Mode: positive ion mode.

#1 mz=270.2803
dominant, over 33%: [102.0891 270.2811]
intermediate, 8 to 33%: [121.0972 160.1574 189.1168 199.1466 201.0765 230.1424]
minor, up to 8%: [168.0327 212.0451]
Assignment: Ion formula probably C17H36NO+. A better scan would help confirm this. Much of the strong signal is not assigned to this ion. It comes off at 7.4 min.

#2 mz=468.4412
dominant, over 33%: [311.2939 [C20H39O2+] 368.3499 [C23H46NO2+] 369.3547 468.4370 [precursor]]
intermediate, 8 to 33%: [99.0440 [C5H7O2+] 102.0916 [C5H12NO+] 107.0683 109.0970 131.0914 134.0610 161.1213 168.1056 174.1311 183.1215 184.9606 190.1262 190.1664 225.0869 236.1266 243.1671 311.2108 312.3054 328.3218 [C20H42NO2+] 329.3126 341.2858 346.2716 349.2421 377.2910]
Assignment: Ion formula probably C29H58NO3+. Confidence 0.89. It comes off at 7.4 min.

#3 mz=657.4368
dominant, over 33%: [267.1232 [C14H19O5+] 323.1849 [C18H27O5+]]
intermediate, 8 to 33%: [149.0586 [C9H9O2+] 163.1104 219.1740 [C15H23O+] 268.1254 324.1885 415.1731 [C23H27O7+] 433.1857 [C23H29O8+] 471.2379 [C27H35O7+] 527.3014 [C31H43O7+]]
minor, up to 8%: [101.0577 107.0474 161.0788 164.1147 205.1196 269.1350 285.1355 325.1955 379.2430 416.1757 472.2322 528.3043 583.3655]
Assignment: Tentatively CC(C)(C)c1cc(CCC(=O)OCC(CO)(CO)COC(=O)CCc2cc(C(C)(C)C)c(O)c(C(C)(C)C)c2)cc(C(C)(C)C)c1O (C39H60O8, [M+H]+). Likely class: Benzene and substituted derivatives. Confidence 0.65. It comes off at 7.5 min.
Chance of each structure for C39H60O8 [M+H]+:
0.65 CC(C)(C)c1cc(CCC(=O)OCC(CO)(CO)COC(=O)CCc2cc(C(C)(C)C)c(O)c(C(C)(C)C)c2)cc(C(C)(C)C)c1O
0.07 CC(C)(C)c1cc(CCC(=O)OCC(C)(COC(=O)CCc2cc(C(C)(C)C)c(O)c(C(C)(C)C)c2)C(O)O)cc(C(C)(C)C)c1O
0.28 not listed

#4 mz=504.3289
dominant, over 33%: [444.3075 [C25H43NNaO4+ (C2H4O2 lost)] 504.3318 [precursor]]
intermediate, 8 to 33%: [162.1311 163.1108 [C11H15O+] 181.1186 190.1244 208.1340 [C12H18NO2+] 218.1157 [C11H17NNaO2+] 236.1284 [C13H18NO3+] 252.1223 253.1288 254.1389 [C13H20NO4+] 332.1839 [C17H27NNaO4+] 392.2068 [C19H31NNaO6+] 502.3121]
minor, up to 8%: [149.0994 165.0410 178.0843 [C8H13NNaO2+] 207.1068 216.0968 236.0863 237.1324 237.1549 303.1696 442.3055 [C26H43NaO4+•] 445.3155 446.3174 448.2842]
Assignment: Ion formula probably C27H47NNaO6+. Confidence 0.61. It comes off at 7.7 min.

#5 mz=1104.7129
dominant, over 33%: [682.6393 683.6340]
intermediate, 8 to 33%: [282.2785 [C18H36NO+] 509.4445 652.2554 [C24H47NO17P+] 664.6262 [C42H82NO4+] 665.6294]
minor, up to 8%: [184.0683 228.1650 300.2829 368.2127 376.1970 [C17H30NO8+] 424.3747 441.0338 451.2704 [C25H39O7+] 467.2000 517.2935 537.3410 551.4877 618.6658 646.6090 683.5392 [C40H76O6P+] 685.6440 942.6476 1028.5986 1070.4951 1100.6132 1102.7198]
Assignment: Ion C54H107NO19P+, likely [M+H]+ of C54H106NO19P; structure open. A better scan would help confirm this. Confidence 0.70. It comes off at 7.4 min.
Chance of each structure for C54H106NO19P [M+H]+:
0.19 MIPC-D (C24), CCCCCCCCCCCCCCCCCCCCCC(O)C(O)C(=O)NC(COP(=O)(O)OC1C(O)C(O)C(O)C(O)C1OC1OC(CO)C(O)C(O)C1O)C(O)C(O)CCCCCCCCCCCCCC
0.81 not listed

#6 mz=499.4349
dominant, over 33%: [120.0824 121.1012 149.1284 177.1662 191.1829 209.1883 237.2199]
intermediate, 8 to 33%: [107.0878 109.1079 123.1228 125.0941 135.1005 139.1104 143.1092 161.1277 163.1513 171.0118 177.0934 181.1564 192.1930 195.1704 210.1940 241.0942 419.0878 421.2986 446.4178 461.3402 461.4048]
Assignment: Fragments with one fitting formula: 135.1005 C6H15O3+, 121.1012 C9H13+. No confident formula. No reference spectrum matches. It comes off at 8.3 min.

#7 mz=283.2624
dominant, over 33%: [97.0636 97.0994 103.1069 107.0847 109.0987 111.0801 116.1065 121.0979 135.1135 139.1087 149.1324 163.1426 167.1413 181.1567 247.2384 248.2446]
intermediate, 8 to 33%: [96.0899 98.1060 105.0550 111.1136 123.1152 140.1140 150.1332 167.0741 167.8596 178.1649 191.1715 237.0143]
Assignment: The ion is C18H35O2+. Much of the strong signal is not assigned to this ion. It comes off at 7.9 min.

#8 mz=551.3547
dominant, over 33%: [185.0813 [C9H13O4+] 551.3564 [precursor]]
intermediate, 8 to 33%: [139.0742 167.0706 [C9H11O3+] 379.2090 [C19H32NaO6+] 439.2331 [C21H36NaO8+] 491.3415 492.3422 549.3448]
minor, up to 8%: [121.0727 123.0779 [C6H12NaO+] 140.0783 168.0737 183.0645 [C9H11O4+] 184.0712 186.0818 203.0924 [C9H15O5+] 210.0858 227.0820 266.1331 298.3407 305.1775 308.1458 312.1443 319.1844 437.1642 440.2415 494.3502]
Assignment: Ion C29H52NaO8+, likely [M+Na]+ of C29H52O8; structure open. Confidence 0.81. It comes off at 8.2 min.

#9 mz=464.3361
dominant, over 33%: [149.0969 [C10H13O+] 232.1337 [C14H18NO2+] 250.1418 278.1383 [C15H20NO4+] 306.2041 464.3356 [precursor]]
intermediate, 8 to 33%: [95.0859 [C7H11+] 107.0936 136.1175 159.1128 173.0953 [C12H13O+] 176.1444 [C12H18N+] 187.1492 [C14H19+] 188.1084 [C12H14NO+] 190.1244 191.1076 [C12H15O2+] 193.1195 197.0979 201.1642 [C15H21+] 205.1100 [C12H15NO2+•] 209.1399 [C9H21O5+] 211.0884 251.1538 [C14H21NO3+•] 292.1813 352.2111 [C19H30NO5+] 390.2545 403.0581 429.2813]
Assignment: Ion formula probably C27H46NO5+. Confidence 0.57. It comes off at 8.0 min.

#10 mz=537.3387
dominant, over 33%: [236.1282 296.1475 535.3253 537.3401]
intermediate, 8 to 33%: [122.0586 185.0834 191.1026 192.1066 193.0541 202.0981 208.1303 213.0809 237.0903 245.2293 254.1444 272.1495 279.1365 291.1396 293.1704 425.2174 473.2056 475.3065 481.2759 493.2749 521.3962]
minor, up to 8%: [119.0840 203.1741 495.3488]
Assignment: Neutral losses: C4H8 to 481.2759. No confident formula. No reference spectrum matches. It comes off at 8.0 min.

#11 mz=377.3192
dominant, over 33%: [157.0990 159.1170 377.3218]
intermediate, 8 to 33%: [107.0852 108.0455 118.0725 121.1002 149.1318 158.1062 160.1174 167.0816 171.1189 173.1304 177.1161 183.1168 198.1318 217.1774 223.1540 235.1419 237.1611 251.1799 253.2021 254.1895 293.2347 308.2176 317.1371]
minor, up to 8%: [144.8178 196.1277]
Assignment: Ion formula probably C28H41+. This ion alone may not settle the call. Much of the strong signal is not assigned to this ion. It comes off at 8.1 min.

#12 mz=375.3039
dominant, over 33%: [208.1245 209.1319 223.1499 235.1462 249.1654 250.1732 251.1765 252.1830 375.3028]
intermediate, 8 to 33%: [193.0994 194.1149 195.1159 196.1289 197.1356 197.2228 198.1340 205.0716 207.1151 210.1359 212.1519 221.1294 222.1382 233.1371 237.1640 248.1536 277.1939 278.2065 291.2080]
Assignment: Ion formula probably C28H39+. A better scan would help confirm this. It comes off at 8.0 min.

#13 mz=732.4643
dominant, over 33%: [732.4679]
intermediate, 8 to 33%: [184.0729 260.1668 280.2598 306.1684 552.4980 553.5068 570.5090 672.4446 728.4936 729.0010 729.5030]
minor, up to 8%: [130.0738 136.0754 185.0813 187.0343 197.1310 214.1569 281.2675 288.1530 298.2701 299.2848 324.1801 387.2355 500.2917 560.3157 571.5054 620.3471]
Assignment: Neutral losses: C2H4O2 to 672.4446. No confident formula. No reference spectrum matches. It comes off at 8.4 min.

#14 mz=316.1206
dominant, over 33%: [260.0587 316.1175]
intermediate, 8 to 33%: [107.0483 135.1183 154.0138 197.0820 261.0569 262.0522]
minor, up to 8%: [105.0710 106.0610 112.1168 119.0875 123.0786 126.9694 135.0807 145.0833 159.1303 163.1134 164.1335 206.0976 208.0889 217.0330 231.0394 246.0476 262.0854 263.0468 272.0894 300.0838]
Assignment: Neutral losses: C4H8 to 260.0587. Fragments with one fitting formula: 154.0138 C6H4NO4+. No confident formula. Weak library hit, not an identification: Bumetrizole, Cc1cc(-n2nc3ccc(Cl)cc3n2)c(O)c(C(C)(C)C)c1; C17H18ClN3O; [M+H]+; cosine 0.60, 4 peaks. It comes off at 8.2 min.

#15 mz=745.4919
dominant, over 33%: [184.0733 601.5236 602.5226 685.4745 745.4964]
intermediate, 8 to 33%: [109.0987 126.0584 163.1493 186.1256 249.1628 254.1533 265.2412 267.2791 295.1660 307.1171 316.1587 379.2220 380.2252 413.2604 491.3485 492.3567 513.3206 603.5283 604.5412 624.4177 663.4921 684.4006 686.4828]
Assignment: Neutral losses: C2H4O2 to 685.4745. Fragments with one fitting formula: 163.1493 C12H19+. No confident formula. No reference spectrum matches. It comes off at 8.5 min.

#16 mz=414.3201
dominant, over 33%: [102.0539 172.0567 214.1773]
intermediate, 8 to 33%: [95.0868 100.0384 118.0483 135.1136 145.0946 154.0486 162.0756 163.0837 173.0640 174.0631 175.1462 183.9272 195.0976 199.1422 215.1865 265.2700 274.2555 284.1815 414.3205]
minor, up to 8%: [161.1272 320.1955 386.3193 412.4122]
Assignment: Fragments with one fitting formula: 102.0539 C4H8NO2+, 95.0868 C7H11+. No confident formula. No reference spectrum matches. It comes off at 7.5 min.

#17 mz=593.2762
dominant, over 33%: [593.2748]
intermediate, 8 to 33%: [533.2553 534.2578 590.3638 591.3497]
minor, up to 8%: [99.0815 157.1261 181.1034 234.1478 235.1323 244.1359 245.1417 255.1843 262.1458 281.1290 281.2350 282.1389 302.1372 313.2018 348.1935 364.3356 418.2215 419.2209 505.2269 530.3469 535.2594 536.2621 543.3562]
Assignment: Neutral losses: C2H4O2 to 533.2553. Fragments with one fitting formula: 99.0815 C6H11O+. No confident formula. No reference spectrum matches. It comes off at 7.7 min.

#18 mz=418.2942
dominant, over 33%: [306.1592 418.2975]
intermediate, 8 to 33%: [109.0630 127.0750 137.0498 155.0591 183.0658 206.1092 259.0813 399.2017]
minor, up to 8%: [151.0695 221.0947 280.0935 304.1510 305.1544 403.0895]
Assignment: Ion formula probably C25H40NO4+. A better scan would help confirm this. It comes off at 7.6 min.

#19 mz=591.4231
dominant, over 33%: [411.3649 [C29H47O+] 412.3652]
intermediate, 8 to 33%: [147.1194 263.0955]
minor, up to 8%: [123.0751 146.9951 158.0959 163.1491 [C12H19+] 177.1636 [C13H21+] 223.1026 228.0857 243.2156 256.1596 267.0803 275.2701 277.0450 277.2033 [C14H29O5+] 278.1887 314.2151 314.2861 315.2448 366.3682 378.2615 399.2175 429.3733 [C29H49O2+] 449.2932 [C26H41O6+] 480.3741 533.4149]
Assignment: Ion formula probably C35H59O7+. A better scan would help confirm this. Confidence 0.80. It comes off at 7.4 min.

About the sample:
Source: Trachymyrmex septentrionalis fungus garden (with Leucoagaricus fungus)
Instrument: maXis
Material: fungus garden
Extract: dichloromethane-methanol 2:1
Latitude and longitude as deposited: 30.48 N, 84.38 W
Health: healthy
Setting: Florida (colony collection site)
Method: UPLC C18 reversed phase, maXis Q-TOF, ESI positive
Title: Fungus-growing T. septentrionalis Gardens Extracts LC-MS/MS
